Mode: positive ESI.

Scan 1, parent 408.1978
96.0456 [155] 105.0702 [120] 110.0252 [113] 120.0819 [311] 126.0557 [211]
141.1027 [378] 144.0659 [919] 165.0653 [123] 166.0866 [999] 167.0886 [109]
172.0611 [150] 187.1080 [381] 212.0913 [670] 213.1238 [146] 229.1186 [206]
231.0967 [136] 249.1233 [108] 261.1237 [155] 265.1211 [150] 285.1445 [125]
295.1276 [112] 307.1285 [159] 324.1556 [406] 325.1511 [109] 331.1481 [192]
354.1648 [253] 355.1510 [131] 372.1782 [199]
C16H30N3O9+; most likely C16H29N3O9 as [M+H]+. No structure assigned. RT 0.5 min.
Assigned peaks: 372.1782 C16H26N3O7+; 355.1510 C16H23N2O7+; 324.1556 C15H22N3O5+; 307.1285 C15H19N2O5+; 285.1445 C13H21N2O5+; 261.1237 C14H17N2O3+; 249.1233 C13H17N2O3+; 229.1186 C10H17N2O4+; 213.1238 C10H17N2O3+; 212.0913 C10H14NO4+; 187.1080 C8H15N2O3+; 172.0611 C7H10NO4+; 166.0866 C9H12NO2+; 165.0653 C8H9N2O2+; 144.0659 C6H10NO3+; 141.1027 C7H13N2O+; 126.0557 C6H8NO2+; 120.0819 C8H10N+; 105.0702 C8H9+

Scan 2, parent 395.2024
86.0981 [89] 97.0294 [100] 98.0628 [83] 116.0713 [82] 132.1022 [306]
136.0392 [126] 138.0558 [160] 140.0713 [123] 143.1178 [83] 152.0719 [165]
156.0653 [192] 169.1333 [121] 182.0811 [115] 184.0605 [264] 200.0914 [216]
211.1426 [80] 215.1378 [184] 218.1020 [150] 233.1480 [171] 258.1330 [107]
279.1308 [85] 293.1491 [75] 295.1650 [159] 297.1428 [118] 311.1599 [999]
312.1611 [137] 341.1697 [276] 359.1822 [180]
C16H31N2O9+; most likely C16H30N2O9 as [M+H]+. No structure assigned. RT 0.7 min.
Assigned peaks: 359.1822 C16H27N2O7+; 311.1599 C15H23N2O5+; 295.1650 C15H23N2O4+; 293.1491 C15H21N2O4+; 218.1020 C9H16NO5+; 200.0914 C9H14NO4+; 184.0605 C8H10NO4+; 182.0811 C9H12NO3+; 169.1333 C9H17N2O+; 156.0653 C7H10NO3+; 143.1178 C7H15N2O+; 140.0713 C7H10NO2+; 138.0558 C7H8NO2+; 136.0392 C7H6NO2+; 132.1022 C6H14NO2+; 116.0713 C5H10NO2+; 97.0294 C5H5O2+

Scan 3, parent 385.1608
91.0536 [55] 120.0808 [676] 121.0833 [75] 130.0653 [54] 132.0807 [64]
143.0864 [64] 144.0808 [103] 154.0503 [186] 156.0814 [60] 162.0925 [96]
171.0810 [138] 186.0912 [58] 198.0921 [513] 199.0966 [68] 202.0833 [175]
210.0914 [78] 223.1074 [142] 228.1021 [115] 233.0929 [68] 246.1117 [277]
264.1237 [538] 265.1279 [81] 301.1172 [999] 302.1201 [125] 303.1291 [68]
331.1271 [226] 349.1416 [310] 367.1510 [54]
C17H25N2O8+; most likely C17H24N2O8 as [M+H]+. No structure assigned. RT 0.7 min.
Assigned peaks: 367.1510 C17H23N2O7+; 331.1271 C14H21NO8+•; 264.1237 C14H18NO4+; 233.0929 C12H13N2O3+; 228.1021 C14H14NO2+; 223.1074 C11H15N2O3+; 210.0914 C14H12NO+; 198.0921 C13H12NO+; 186.0912 C12H12NO+; 171.0810 C12H11O+; 162.0925 C10H12NO+; 156.0814 C11H10N+; 154.0503 C7H8NO3+; 144.0808 C10H10N+; 143.0864 C11H11+; 132.0807 C9H10N+; 130.0653 C9H8N+; 120.0808 C8H10N+; 91.0536 C7H7+
Structure candidates for C17H24N2O8 [M+H]+, most likely first: O=C(O)CNC(=O)C(Cc1ccccc1)NCC(=O)C(O)C(O)C(O)CO (in silico) 0.09; O=C(O)CNC(=O)C(Cc1ccccc1)NCC1(O)OC(CO)C(O)C1O (in silico) 0.06; none of these 0.85

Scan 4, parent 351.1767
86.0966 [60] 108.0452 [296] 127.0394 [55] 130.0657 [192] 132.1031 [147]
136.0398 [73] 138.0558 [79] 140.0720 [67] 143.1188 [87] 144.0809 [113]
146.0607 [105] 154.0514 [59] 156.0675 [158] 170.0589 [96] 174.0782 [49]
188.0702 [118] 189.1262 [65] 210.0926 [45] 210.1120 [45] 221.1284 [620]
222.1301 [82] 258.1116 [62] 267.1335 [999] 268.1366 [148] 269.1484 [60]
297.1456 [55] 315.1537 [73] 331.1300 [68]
C14H27N2O8+; most likely C14H26N2O8 as [M+H]+. No structure assigned. This scan alone may not settle the call. RT 0.8 min.
Assigned peaks: 297.1456 C14H21N2O5+; 267.1335 C13H19N2O4+; 221.1284 C12H17N2O2+; 210.1120 C11H16NO3+; 188.0702 C11H10NO2+; 156.0675 C10H8N2+•; 146.0607 C9H8NO+; 144.0809 C10H10N+; 143.1188 C7H15N2O+; 138.0558 C7H8NO2+; 136.0398 C7H6NO2+; 130.0657 C9H8N+; 127.0394 C6H7O3+; 108.0452 C6H6NO+; 86.0966 C5H12N+
Structure candidates for C14H26N2O8 [M+H]+, most likely first: CC(C)CC(NCC(=O)C(O)C(O)C(O)CO)C(=O)NCC(=O)O (in silico) 0.08; CCC(C)C(NCC(=O)C(O)C(O)C(O)CO)C(=O)NCC(=O)O (in silico) 0.03; none of these 0.89

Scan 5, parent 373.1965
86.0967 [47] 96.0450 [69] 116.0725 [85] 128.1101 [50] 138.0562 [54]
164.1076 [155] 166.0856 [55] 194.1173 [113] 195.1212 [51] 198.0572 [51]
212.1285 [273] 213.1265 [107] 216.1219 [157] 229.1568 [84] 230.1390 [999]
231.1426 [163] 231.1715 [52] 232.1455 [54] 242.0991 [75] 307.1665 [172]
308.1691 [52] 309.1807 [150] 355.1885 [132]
Ion formula probably C17H29N2O7+. Another ion of the same compound would help confirm this. RT 0.9 min.
Assigned peaks: 309.1807 C16H25N2O4+; 307.1665 C16H23N2O4+; 231.1715 C11H23N2O3+; 230.1390 C11H20NO4+; 212.1285 C11H18NO3+; 194.1173 C11H16NO2+; 166.0856 C9H12NO2+; 164.1076 C10H14NO+; 96.0450 C5H6NO+; 86.0967 C5H12N+

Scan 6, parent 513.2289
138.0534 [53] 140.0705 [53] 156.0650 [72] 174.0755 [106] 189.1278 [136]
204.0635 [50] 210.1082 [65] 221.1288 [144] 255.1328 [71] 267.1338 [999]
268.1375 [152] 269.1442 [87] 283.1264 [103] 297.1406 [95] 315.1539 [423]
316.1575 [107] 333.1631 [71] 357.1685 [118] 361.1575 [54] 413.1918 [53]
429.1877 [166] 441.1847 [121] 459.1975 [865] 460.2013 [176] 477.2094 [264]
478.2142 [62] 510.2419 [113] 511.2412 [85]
C20H37N2O13+; most likely C20H36N2O13 as [M+H]+. No structure assigned. RT 1.1 min.
Assigned peaks: 477.2094 C20H33N2O11+; 459.1975 C20H31N2O10+; 429.1877 C19H29N2O9+; 413.1918 C19H29N2O8+; 267.1338 C13H19N2O4+; 221.1288 C12H17N2O2+; 189.1278 C13H17O+; 174.0755 C7H12NO4+; 156.0650 C7H10NO3+; 140.0705 C7H10NO2+

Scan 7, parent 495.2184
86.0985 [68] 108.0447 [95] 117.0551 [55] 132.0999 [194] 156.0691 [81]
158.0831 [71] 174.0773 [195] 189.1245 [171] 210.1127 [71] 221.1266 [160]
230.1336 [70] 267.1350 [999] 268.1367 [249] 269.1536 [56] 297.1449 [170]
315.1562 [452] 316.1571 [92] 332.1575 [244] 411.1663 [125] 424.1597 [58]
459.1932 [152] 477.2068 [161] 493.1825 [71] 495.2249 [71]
C20H35N2O12+; most likely C20H34N2O12 as [M+H]+. No structure assigned. RT 1.7 min.
Assigned peaks: 495.2249 C20H35N2O12+ (precursor); 424.1597 C20H26NO9+; 332.1575 C14H24N2O7+•; 315.1562 C14H23N2O6+; 297.1449 C14H21N2O5+; 269.1536 C18H21O2+; 267.1350 C13H19N2O4+; 210.1127 C11H16NO3+; 189.1245 C8H17N2O3+; 174.0773 C7H12NO4+; 117.0551 C5H9O3+; 108.0447 C6H6NO+

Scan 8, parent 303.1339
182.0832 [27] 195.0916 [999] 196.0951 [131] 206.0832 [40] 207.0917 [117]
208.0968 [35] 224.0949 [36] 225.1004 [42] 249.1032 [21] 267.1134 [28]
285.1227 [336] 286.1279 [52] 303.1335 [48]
Tentatively Aspergillspin B, OCC(O)C(O)CC(O)c1nccc2c1[nH]c1ccccc12 (C16H18N2O4, [M+H]+). RT 2.2 min.
Assigned peaks: 303.1335 C16H19N2O4+ (precursor); 207.0917 C14H11N2+; 195.0916 C13H11N2+
Structure candidates for C16H18N2O4 [M+H]+, most likely first: Aspergillspin B, OCC(O)C(O)CC(O)c1nccc2c1[nH]c1ccccc12 0.63; none of these 0.37

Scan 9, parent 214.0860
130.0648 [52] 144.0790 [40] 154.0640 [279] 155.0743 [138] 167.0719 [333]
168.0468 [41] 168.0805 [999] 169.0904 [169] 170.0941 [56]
Ion formula probably C13H12NO2+. Another ion of the same compound would help confirm this. RT 2.6 min.
Assigned peaks: 168.0805 C12H10N+; 130.0648 C9H8N+

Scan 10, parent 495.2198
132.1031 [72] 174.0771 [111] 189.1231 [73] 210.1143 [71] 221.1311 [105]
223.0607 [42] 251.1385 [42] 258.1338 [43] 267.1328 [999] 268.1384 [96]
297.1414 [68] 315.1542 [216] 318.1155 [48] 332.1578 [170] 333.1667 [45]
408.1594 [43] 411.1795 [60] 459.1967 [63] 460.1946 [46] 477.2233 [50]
C20H35N2O12+; most likely C20H34N2O12 as [M+H]+. No structure assigned. RT 2.7 min.

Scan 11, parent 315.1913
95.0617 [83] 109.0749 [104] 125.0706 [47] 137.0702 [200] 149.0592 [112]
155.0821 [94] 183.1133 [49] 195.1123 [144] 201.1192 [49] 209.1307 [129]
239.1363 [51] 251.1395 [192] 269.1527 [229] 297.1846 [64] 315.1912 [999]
Ion formula probably C15H27N2O5+. Another ion of the same compound would help confirm this. RT 2.9 min.
Assigned peaks: 315.1912 C15H27N2O5+ (precursor); 251.1395 C13H19N2O3+; 195.1123 C10H15N2O2+; 183.1133 C9H15N2O2+; 155.0821 C7H11N2O2+; 149.0592 C9H9O2+; 137.0702 C7H9N2O+; 125.0706 C6H9N2O+

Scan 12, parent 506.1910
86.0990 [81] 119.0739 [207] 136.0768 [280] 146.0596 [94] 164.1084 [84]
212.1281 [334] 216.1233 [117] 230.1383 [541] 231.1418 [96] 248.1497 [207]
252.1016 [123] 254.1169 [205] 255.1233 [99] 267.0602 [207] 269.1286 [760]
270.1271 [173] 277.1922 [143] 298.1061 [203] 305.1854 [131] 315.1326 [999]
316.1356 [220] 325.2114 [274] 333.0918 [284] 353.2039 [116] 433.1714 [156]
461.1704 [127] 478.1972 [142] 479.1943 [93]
Neutral losses: CO to 478.1972, CH3NO to 461.1704. RT 3.2 min.

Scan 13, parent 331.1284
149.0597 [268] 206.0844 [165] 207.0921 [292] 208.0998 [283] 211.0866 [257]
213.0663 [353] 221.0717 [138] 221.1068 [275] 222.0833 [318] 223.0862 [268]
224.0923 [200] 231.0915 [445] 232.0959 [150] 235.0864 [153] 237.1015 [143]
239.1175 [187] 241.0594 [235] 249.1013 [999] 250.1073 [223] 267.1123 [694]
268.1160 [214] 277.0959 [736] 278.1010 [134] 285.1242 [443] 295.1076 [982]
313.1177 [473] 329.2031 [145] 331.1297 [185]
C17H19N2O5+; most likely C17H18N2O5 as [M+H]+. No structure assigned. Class: Harmala alkaloids. RT 3.2 min.
Assigned peaks: 331.1297 C17H19N2O5+ (precursor); 295.1076 C17H15N2O3+; 285.1242 C16H17N2O3+; 267.1123 C16H15N2O2+; 239.1175 C15H15N2O+; 235.0864 C15H11N2O+; 231.0915 C16H11N2+; 224.0923 C11H14NO4+; 223.0862 C14H11N2O+; 221.1068 C15H13N2+; 221.0717 C14H9N2O+; 213.0663 C12H9N2O2+; 211.0866 C13H11N2O+; 208.0998 C14H12N2+•; 207.0921 C14H11N2+; 206.0844 C14H10N2+•; 149.0597 C9H9O2+

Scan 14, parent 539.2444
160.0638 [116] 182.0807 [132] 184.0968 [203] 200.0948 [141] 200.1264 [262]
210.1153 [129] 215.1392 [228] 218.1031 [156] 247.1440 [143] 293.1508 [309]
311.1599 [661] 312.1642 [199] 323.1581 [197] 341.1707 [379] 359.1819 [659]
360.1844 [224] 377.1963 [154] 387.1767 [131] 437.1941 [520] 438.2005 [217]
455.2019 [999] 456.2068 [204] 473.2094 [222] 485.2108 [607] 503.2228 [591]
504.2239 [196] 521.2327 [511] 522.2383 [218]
Neutral losses: C6H12O6 to 359.1819, C12H20O10 to 215.1392. RT 3.2 min.

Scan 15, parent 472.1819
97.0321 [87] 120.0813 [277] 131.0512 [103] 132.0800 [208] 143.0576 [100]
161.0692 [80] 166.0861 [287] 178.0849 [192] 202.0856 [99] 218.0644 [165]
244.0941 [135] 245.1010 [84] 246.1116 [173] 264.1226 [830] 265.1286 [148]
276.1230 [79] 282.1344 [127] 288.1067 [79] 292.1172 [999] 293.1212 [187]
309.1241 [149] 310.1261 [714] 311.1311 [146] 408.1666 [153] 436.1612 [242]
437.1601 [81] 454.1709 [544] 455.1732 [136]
Ion formula C21H30NO11+; adduct and structure open. RT 3.4 min.
Assigned peaks: 454.1709 C21H28NO10+; 436.1612 C21H26NO9+; 408.1666 C20H26NO8+; 282.1344 C14H20NO5+; 276.1230 C15H18NO4+; 264.1226 C14H18NO4+; 244.0941 C11H16O6+•; 202.0856 C12H12NO2+; 166.0861 C9H12NO2+; 132.0800 C9H10N+; 120.0813 C8H10N+

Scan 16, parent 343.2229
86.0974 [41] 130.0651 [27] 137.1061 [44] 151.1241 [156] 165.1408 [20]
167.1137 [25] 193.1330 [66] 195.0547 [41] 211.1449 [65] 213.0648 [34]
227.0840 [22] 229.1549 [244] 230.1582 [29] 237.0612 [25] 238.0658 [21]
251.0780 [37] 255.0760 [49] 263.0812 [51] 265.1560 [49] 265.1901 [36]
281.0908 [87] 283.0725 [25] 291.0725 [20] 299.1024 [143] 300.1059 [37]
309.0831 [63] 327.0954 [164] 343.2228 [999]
Ion formula probably C17H31N2O5+. RT 3.6 min.

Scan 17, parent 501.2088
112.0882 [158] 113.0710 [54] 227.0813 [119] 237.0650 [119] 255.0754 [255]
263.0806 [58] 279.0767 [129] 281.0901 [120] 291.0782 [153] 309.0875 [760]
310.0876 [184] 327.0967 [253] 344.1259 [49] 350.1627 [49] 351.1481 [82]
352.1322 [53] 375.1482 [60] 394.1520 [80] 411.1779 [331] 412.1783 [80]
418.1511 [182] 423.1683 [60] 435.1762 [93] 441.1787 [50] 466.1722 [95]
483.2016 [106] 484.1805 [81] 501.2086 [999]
Ion formula probably C25H34NaO9+. This scan alone may not settle the call. Some main peaks are unassigned, so the spectrum may be mixed. RT 3.9 min.

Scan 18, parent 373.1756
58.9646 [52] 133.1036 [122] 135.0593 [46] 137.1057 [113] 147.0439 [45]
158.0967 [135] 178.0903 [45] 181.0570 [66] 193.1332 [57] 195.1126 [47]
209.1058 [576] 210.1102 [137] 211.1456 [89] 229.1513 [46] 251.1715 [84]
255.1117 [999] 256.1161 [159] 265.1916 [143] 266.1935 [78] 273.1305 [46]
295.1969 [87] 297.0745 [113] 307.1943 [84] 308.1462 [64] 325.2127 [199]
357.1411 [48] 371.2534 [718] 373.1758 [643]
C20H25N2O5+; most likely C20H24N2O5 as [M+H]+. No structure assigned. RT 4.0 min.

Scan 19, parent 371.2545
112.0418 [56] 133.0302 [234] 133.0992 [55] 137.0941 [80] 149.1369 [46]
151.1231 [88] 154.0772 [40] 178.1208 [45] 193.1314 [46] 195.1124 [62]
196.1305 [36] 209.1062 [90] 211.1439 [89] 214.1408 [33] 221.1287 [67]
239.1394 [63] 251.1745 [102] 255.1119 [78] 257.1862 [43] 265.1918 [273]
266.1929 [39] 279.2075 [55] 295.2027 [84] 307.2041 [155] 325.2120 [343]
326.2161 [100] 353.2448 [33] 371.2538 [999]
Neutral losses: C2H6O to 325.2120. Small ions: 151.1231 C9H15N2+. RT 4.0 min.

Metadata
Source given for the study: food metagenome
Mass spectrometer: maXis
Method: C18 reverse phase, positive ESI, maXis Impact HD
Material: food
Extract: ethanol-water
Study: GFOP - Food - Plate1-26;28
